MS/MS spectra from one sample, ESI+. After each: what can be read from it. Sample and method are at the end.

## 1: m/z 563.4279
563.430: 701 "C32H60NaO6+ (precursor)"; 327.342: 50; 310.309: 293; 309.328: 47; 299.310: 116; 282.279: 382; 281.297: 54; 108.053: 97; 107.049: 999 "C7H7O+"; 83.050: 41 "C5H7O+"
Assignment: Ion C32H60NaO6+, likely [M+Na]+ of C32H60O6; structure open. Another ion of the same compound would help confirm this. RT = 6.8 min

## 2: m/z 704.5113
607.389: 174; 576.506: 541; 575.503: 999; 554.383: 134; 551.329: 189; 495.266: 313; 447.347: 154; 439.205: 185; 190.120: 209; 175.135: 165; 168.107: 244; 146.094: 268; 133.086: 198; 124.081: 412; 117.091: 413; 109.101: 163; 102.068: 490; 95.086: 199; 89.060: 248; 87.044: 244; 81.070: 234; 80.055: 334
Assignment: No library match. No formula scored well. RT = 6.9 min

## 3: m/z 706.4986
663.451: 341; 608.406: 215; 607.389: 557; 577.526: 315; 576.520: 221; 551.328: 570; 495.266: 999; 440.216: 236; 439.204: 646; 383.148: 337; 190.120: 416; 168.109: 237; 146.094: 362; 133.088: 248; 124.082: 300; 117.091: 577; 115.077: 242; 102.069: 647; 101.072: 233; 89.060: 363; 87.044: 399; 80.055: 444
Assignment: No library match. No formula scored well. RT = 6.8 min

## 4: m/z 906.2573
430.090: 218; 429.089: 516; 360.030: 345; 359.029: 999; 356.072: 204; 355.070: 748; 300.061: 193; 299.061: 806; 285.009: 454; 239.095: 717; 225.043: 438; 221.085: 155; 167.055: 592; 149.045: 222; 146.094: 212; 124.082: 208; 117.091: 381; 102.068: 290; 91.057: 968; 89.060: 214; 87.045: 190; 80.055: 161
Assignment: Likely siloxane background ion. RT = 6.8 min

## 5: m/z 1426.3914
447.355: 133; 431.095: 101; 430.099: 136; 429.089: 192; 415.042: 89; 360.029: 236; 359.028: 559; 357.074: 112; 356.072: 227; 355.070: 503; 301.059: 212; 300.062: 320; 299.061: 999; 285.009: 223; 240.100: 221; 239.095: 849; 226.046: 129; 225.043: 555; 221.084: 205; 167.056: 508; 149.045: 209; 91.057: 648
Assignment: Likely siloxane background ion. RT = 6.9 min

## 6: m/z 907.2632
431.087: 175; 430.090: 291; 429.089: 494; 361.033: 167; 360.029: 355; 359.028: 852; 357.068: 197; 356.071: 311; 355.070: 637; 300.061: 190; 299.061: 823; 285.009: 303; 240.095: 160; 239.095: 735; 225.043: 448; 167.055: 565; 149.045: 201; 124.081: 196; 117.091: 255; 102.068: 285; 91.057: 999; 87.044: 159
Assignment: Likely siloxane background ion. RT = 6.9 min

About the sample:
Source: Zea mays with Bacillus subtilis
Acquired on: Q-Exactive
Preparation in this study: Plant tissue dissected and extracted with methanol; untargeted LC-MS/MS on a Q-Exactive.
Treatment: Bacillus subtilis inoculation
Material: corn plant tissue
Extract: methanol
Project: Corn-Bacillus Interaction V
MassIVE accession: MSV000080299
